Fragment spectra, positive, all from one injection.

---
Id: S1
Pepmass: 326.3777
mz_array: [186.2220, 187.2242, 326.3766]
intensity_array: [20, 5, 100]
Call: Didecyl-dimethylammonium, CCCCCCCCCC[N+](C)(C)CCCCCCCCCC or a close isomer (C22H48N, [M]+). Likely class: Organonitrogen compounds. It comes off at 7.9 min.
Chance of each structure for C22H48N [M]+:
Didecyl-dimethylammonium, CCCCCCCCCC[N+](C)(C)CCCCCCCCCC: 96%
other: 4%
Assigned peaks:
326.3766 = C22H48N+ precursor
186.2220 = C12H28N+ (C10H20 lost)

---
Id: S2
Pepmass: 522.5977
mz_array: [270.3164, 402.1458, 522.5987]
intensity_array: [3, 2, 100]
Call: The ion is C36H76N+. Likely class: Organonitrogen compounds. A better scan would help confirm this. It comes off at 9.1 min.
Assigned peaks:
522.5987 = C36H76N+ precursor
270.3164 = C18H40N+

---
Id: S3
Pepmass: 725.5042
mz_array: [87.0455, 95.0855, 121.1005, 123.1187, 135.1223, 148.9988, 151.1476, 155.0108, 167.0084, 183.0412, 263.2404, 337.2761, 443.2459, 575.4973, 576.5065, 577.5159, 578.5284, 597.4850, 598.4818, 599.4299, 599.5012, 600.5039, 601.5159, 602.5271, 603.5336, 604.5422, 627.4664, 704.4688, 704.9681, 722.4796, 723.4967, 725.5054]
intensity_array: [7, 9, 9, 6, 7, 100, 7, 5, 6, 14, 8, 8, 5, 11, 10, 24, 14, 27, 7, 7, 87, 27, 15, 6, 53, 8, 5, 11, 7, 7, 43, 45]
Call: Fragments with one fitting formula: 151.1476 C11H19+, 95.0855 C7H11+. It comes off at 10.2 min.

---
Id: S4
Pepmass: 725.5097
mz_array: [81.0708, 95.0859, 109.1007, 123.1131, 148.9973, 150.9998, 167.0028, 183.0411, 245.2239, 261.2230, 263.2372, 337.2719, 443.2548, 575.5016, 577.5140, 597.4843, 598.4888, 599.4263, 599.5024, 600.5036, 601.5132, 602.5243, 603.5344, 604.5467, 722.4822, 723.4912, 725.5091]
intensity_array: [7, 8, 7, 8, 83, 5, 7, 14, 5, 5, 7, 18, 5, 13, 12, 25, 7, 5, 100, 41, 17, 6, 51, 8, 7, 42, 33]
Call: [M+H]+ of C41H73O8P; a weak lead is CCCCCC=CCC=CCCCCCCCC(=O)OCC(COP(=O)(O)OCC)OC(=O)CCCCCCCC=CCC=CCCCCC or something close to it. Likely class: Glycerophospholipids. It comes off at 10.6 min.
Chance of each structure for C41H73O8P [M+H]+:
CCCCCC=CCC=CCCCCCCCC(=O)OCC(COP(=O)(O)OCC)OC(=O)CCCCCCCC=CCC=CCCCCC: 52%
CCC=CCC=CCC=CCCCCCCCCCC(=O)OC(COC(=O)CCCCCCCC=CCCCCCC)COP(=O)(O)OCC: 7%
CCCCC=CCC=CCCCCCCCC(=O)OCC(COP(=O)(O)OCC)OC(=O)CCCCCCCC=CCC=CCCCCCC: 3%
other: 38%
Assigned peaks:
725.5091 = C41H74O8P+ precursor
603.5344 = C39H71O4+ (C2H3O4P lost)
599.5024 = C39H67O4+ (C2H7O4P lost)
575.5016 = C37H67O4+ (C4H7O4P lost)
443.2548 = C23H40O6P+
263.2372 = C18H31O+
183.0411 = C5H12O5P+
109.1007 = C8H13+
95.0859 = C7H11+
81.0708 = C6H9+

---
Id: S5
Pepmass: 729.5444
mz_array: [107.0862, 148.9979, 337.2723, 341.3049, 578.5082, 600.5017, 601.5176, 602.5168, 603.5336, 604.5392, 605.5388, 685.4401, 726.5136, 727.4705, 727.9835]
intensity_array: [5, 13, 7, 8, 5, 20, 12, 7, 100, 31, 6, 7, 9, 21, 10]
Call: [M+H]+ of C41H77O8P; a weak lead is CCCCCC=CCC=CCCCCCCCC(=O)OC(COC(=O)CCCCCCCCCCCCCCCCC)COP(=O)(O)OCC or something close to it. It comes off at 11.1 min.
Chance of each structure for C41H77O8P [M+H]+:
CCCCCC=CCC=CCCCCCCCC(=O)OC(COC(=O)CCCCCCCCCCCCCCCCC)COP(=O)(O)OCC: 62%
other: 38%
Assigned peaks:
603.5336 = C39H71O4+ (C2H7O4P lost)
601.5176 = C39H69O4+ (C2H9O4P lost)
341.3049 = C21H41O3+
107.0862 = C8H11+

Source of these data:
Instrument: maXis
Sample: run type: blank; method: C18 RP-UHPLC, positive mode, maXis Impact
Dataset: GFOP - Food - Plate11 grain nut
